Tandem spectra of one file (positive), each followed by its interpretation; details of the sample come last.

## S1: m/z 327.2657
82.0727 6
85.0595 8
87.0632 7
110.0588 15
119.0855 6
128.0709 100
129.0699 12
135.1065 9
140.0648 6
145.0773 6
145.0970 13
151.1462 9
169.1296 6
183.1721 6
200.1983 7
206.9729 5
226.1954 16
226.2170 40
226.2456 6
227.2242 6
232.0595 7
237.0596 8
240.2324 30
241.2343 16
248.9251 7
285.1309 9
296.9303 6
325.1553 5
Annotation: Likely formula C18H34N2O3 ([M+H]+, ion C18H35N2O3+). A better scan would help confirm this. Observed at 4.6 min.
Assigned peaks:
- 240.2324: C15H30NO+ (loss of C3H5NO2)
- 226.2170: C14H28NO+ (loss of C4H7NO2)
- 145.0970: C6H13N2O2+ (loss of C12H22O)
- 129.0699: C10H9+ (loss of C8H26N2O3)
- 128.0709: C6H10NO2+ (loss of C12H25NO)
- 119.0855: C9H11+
- 110.0588: C6H8NO+

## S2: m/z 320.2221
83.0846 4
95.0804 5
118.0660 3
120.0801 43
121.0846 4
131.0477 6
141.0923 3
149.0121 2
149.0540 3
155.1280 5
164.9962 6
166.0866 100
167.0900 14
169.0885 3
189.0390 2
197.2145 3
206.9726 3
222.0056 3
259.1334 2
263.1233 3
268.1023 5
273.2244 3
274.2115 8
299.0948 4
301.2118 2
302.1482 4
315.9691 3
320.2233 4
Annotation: Likely Phe-C10:0, CCCCCCCCCC(=O)NC(Cc1ccccc1)C(=O)O (C19H29NO3, [M+H]+). Class: Carboxylic acids and derivatives. Observed at 4.5 min.
Assigned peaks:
- 320.2233: C19H30NO3+ precursor
- 166.0866: C9H12NO2+ (piece *NC(Cc1ccccc1)C(=O)O)
- 131.0477: C9H7O+ (loss of C10H23NO2)
- 120.0801: C8H10N+ phenylalanine immonium
Structure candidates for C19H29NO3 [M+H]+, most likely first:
- Phe-C10:0, CCCCCCCCCC(=O)NC(Cc1ccccc1)C(=O)O 0.74
- none of these 0.26

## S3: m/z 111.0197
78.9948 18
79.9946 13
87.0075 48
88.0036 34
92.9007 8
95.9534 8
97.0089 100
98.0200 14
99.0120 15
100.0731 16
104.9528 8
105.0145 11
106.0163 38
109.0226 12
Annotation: Ion formula C2H8O3P+; adduct and structure open. A better scan would help confirm this. Much of the strong signal is not assigned to this ion. Observed at 5.7 min.

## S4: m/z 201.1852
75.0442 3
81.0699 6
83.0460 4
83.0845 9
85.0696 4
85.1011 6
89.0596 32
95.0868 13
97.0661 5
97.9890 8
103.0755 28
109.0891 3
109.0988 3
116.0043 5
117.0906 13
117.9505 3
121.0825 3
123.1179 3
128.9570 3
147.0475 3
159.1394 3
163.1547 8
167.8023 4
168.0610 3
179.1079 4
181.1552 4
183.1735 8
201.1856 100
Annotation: Tentatively Dodecanoic acid, CCCCCCCCCCCC(=O)O or a related isomer (C12H24O2, [M+H]+). Class: Fatty Acyls. A better scan would help confirm this. Observed at 5.1 min.
Assigned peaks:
- 201.1856: C12H25O2+ precursor
- 183.1735: C12H23O+ (loss of H2O)
- 117.0906: C6H13O2+ (loss of C6H12)
- 103.0755: C5H11O2+ (loss of C7H14)
- 85.1011: C6H13+ (loss of C6H12O2)
- 83.0845: C6H11+ (loss of C6H14O2)
- 81.0699: C6H9+ (loss of C6H16O2)
- 75.0442: C3H7O2+ (loss of C9H18)
Structure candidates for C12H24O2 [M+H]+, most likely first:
- Dodecanoic acid, CCCCCCCCCCCC(=O)O 0.51
- Methyl undecanoate, CCCCCCCCCCC(=O)OC 0.03
- none of these 0.46

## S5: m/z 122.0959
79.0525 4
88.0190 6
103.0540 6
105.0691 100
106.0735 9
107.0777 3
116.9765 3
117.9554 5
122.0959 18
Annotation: Ion formula C8H12N+; adduct and structure open. Class: Benzene and substituted derivatives. A better scan would help confirm this. Observed at 5.7 min.
Assigned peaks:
- 122.0959: C8H12N+ precursor
- 105.0691: C8H9+ (loss of NH3)

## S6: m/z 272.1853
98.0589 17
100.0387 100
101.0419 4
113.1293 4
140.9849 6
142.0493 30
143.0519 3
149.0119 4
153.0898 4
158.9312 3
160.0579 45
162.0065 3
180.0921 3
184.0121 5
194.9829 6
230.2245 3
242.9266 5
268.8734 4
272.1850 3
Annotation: Likely formula C14H25NO4 ([M+H]+, ion C14H26NO4+). A better scan would help confirm this. Observed at 4.3 min.
Assigned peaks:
- 272.1850: C14H26NO4+ precursor
- 153.0898: C9H13O2+ (loss of C5H13NO2)
- 142.0493: C6H8NO3+ (loss of C8H18O)
- 100.0387: C4H6NO2+ (loss of C10H20O2)
- 98.0589: C5H8NO+ (loss of C9H18O3)

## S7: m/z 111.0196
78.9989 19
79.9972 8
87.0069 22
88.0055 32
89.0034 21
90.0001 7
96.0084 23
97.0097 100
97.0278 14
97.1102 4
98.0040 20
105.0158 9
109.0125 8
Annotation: Ion formula C2H8O3P+; adduct and structure open. A better scan would help confirm this. Much of the strong signal is not assigned to this ion. Observed at 5.7 min.

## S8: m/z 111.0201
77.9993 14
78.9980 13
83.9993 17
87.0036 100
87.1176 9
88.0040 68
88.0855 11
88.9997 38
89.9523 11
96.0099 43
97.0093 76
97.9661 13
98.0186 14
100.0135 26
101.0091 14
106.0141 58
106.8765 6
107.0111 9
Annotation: Best ion formula, uncertain: C2H8O3P+. A better scan would help confirm this. Much of the strong signal is not assigned to this ion. Observed at 5.6 min.

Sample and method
Organism listed for the study: Homo sapiens
Mass spectrometer: maXis
Preparation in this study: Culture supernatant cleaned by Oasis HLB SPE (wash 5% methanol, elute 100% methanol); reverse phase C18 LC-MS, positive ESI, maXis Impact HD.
Setting: anaerobic
Medium: tryptic soy broth
Extract: SPE, 100% methanol elution
Material: culture supernatant
Method: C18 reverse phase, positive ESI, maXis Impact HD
Strain: Finegoldia magna SY01
Study: HMP cultures full set
